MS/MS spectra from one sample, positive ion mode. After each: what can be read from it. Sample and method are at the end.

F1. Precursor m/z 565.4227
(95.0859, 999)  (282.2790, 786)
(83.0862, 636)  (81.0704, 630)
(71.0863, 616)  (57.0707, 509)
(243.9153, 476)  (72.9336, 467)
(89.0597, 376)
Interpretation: A weak lead: LPA 27:0, C30H61O7P, [M+H]+. (p = 0.57). Eluted at 1403 s.
Annotated peaks: 57.0707 C4H9+ | 71.0863 C5H11+ | 81.0704 C6H9+ | 83.0862 C6H11+ | 95.0859 C7H11+

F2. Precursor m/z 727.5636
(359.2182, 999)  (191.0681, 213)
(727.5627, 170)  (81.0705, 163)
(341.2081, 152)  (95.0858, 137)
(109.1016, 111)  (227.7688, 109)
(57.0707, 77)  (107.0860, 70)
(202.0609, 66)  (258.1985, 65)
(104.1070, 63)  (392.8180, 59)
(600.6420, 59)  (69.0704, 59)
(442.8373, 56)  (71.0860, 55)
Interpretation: Best ion formula, uncertain: C47H76NaO4+. Eluted at 1353 s.

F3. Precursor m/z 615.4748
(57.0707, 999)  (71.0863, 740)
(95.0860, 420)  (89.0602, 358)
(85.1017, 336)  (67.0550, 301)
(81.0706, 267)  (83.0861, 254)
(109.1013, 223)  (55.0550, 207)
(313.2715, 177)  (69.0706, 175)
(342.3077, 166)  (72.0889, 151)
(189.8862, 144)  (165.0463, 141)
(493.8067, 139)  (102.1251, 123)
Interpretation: Fragments with one fitting formula: 109.1013 C8H13+, 95.0860 C7H11+, 89.0602 C4H9O2+, 85.1017 C6H13+, 83.0861 C6H11+, 81.0706 C6H9+, 71.0863 C5H11+, 69.0706 C5H9+. Eluted at 1390 s.

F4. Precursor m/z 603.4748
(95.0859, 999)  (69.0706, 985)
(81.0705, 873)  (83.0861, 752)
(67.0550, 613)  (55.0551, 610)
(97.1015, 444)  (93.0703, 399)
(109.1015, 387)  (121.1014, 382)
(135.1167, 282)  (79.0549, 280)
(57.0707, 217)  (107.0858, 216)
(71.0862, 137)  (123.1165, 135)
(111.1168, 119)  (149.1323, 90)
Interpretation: Tentative formulas, best first: C34H68O6P+ 0.57. The first would be C34H67O6P as [M+H]+. If C34H68O6P+: assigned ions: 149.1323 C11H17+, 135.1167 C10H15+, 123.1165 C9H15+, 121.1014 C9H13+, 111.1168 C8H15+, 109.1015 C8H13+, 107.0858 C8H11+, 97.1015 C7H13+, 95.0859 C7H11+, 93.0703 C7H9+, 83.0861 C6H11+, 81.0705 C6H9+, 79.0549 C6H7+, 71.0862 C5H11+, 69.0706 C5H9+, 67.0550 C5H7+, 57.0707 C4H9+, 55.0551 C4H7+. Eluted at 1394 s.

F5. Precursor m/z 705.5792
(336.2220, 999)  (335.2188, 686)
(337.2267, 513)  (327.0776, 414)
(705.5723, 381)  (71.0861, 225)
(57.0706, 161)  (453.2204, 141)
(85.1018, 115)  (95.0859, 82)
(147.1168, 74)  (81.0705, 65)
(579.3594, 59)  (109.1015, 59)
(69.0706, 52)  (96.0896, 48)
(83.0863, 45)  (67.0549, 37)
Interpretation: Fragments with one fitting formula: 109.1015 C8H13+, 95.0859 C7H11+, 85.1018 C6H13+, 81.0705 C6H9+, 71.0861 C5H11+, 69.0706 C5H9+. Eluted at 1377 s.

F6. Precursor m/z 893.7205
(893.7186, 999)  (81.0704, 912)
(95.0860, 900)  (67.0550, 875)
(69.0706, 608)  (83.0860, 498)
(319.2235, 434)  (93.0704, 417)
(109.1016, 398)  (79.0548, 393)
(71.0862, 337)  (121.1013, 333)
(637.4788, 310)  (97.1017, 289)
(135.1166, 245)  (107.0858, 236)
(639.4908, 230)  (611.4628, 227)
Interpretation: Fragments with one fitting formula: 121.1013 C9H13+, 109.1016 C8H13+, 107.0858 C8H11+, 97.1017 C7H13+, 95.0860 C7H11+, 93.0704 C7H9+, 83.0860 C6H11+, 81.0704 C6H9+, 79.0548 C6H7+, 71.0862 C5H11+, 69.0706 C5H9+. Eluted at 1422 s.

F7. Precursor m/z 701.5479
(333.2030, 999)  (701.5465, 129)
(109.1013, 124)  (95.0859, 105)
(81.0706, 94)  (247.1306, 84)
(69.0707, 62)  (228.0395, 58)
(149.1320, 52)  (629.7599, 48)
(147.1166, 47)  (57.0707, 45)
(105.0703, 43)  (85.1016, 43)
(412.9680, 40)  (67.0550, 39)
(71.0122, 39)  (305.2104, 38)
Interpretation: Best ion formula, uncertain: C45H74NaO4+. Eluted at 1404 s.

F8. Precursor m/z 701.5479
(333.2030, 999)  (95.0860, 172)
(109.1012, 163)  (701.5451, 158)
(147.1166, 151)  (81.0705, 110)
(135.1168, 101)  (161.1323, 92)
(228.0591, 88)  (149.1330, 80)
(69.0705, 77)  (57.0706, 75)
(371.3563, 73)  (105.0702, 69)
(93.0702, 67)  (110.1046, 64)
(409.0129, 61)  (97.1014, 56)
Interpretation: Best ion formula, uncertain: C45H74NaO4+. Eluted at 1377 s.

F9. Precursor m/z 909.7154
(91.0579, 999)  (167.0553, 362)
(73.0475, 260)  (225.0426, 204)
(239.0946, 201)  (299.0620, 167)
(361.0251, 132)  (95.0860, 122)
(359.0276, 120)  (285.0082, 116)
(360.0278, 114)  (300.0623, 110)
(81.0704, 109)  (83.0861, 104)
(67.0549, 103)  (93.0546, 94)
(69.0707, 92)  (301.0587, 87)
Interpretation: Fragments with one fitting formula: 95.0860 C7H11+, 93.0546 C3H9O3+, 83.0861 C6H11+, 81.0704 C6H9+, 67.0549 C5H7+. Eluted at 1371 s.

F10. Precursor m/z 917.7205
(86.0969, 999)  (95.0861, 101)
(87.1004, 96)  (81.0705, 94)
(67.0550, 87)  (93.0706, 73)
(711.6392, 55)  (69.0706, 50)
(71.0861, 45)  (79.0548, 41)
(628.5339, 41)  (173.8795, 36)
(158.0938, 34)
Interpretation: Fragments with one fitting formula: 95.0861 C7H11+, 93.0706 C7H9+, 86.0969 C5H12N+, 81.0705 C6H9+. Eluted at 1393 s.

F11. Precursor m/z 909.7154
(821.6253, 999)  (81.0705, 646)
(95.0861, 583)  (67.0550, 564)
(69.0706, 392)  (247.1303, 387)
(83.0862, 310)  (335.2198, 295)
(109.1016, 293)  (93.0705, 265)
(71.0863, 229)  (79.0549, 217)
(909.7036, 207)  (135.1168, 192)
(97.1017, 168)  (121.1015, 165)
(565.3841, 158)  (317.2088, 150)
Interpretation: Best ion formula, uncertain: C55H98NaO8+. (p = 0.80). Eluted at 1414 s.
Annotated peaks: 67.0550 C5H7+ | 69.0706 C5H9+ | 71.0863 C5H11+ | 79.0549 C6H7+ | 81.0705 C6H9+ | 83.0862 C6H11+ | 93.0705 C7H9+ | 95.0861 C7H11+ | 97.1017 C7H13+ | 109.1016 C8H13+ | 121.1015 C9H13+ | 135.1168 C10H15+ | 335.2198 C18H32NaO4+

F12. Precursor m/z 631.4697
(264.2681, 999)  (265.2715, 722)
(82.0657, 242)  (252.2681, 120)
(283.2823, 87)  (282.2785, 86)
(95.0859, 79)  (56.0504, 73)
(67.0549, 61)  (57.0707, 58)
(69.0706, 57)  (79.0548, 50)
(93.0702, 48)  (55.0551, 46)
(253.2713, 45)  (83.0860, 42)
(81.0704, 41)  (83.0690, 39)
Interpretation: Fragments with one fitting formula: 95.0859 C7H11+, 82.0657 C5H8N+, 79.0548 C6H7+, 69.0706 C5H9+, 67.0549 C5H7+. Eluted at 1394 s.

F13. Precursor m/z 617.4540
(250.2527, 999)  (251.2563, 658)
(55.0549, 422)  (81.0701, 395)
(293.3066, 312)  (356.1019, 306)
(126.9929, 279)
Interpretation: Best ion formula, uncertain: C34H66O7P+. A better scan would help confirm this. Some main peaks are unassigned, so the spectrum may be mixed. Eluted at 1364 s.

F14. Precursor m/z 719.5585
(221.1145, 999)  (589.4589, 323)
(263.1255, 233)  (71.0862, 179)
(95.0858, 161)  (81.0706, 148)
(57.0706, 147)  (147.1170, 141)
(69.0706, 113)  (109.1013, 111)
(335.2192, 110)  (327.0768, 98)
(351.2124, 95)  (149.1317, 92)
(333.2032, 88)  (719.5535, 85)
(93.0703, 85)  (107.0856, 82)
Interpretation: Fragments with one fitting formula: 147.1170 C11H15+, 109.1013 C8H13+, 107.0856 C8H11+, 95.0858 C7H11+, 93.0703 C7H9+, 81.0706 C6H9+, 71.0862 C5H11+, 69.0706 C5H9+. Eluted at 1374 s.

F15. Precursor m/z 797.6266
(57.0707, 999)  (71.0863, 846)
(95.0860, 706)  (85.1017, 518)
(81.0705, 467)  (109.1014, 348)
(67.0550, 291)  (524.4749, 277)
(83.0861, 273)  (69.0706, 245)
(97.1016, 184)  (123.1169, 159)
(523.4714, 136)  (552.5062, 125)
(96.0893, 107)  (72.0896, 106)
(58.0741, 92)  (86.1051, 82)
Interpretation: Fragments with one fitting formula: 123.1169 C9H15+, 109.1014 C8H13+, 97.1016 C7H13+, 95.0860 C7H11+, 85.1017 C6H13+, 83.0861 C6H11+, 81.0705 C6H9+, 71.0863 C5H11+, 69.0706 C5H9+. Eluted at 1401 s.

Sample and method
Sample origin: Homo sapiens
Instrument: Q Exactive Plus
Study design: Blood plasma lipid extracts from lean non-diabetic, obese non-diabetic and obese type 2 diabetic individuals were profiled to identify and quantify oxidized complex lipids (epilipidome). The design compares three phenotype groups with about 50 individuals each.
Material: blood plasma
Clinical group: lean, no diabetes
Extract: MTBE/methanol
Project: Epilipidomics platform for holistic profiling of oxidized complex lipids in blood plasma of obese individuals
